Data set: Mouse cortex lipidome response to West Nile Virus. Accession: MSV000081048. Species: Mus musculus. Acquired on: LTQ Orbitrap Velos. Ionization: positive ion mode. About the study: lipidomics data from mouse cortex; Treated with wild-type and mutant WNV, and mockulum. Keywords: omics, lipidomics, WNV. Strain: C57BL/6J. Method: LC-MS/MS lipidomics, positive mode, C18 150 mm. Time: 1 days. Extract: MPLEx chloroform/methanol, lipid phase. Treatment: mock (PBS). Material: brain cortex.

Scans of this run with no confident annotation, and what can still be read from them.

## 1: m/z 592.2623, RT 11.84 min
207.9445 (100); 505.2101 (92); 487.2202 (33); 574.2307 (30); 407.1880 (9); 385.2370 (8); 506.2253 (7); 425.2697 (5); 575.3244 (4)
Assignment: Ion formula C28H44NNaO9P+; adduct and structure open. A better scan would help confirm this.

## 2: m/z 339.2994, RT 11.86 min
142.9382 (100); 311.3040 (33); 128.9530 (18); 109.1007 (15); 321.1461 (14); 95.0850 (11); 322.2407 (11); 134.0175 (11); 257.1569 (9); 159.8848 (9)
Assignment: Best ion formula, uncertain: C20H39N2O2+. A better scan would help confirm this.

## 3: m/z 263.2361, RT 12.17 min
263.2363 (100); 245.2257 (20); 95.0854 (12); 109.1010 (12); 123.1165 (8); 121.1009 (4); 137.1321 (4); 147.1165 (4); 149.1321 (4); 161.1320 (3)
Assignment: Mass differences fit H2O to 245.2257. Ion formula C18H31O+; adduct and structure open. Class: Fatty Acyls.
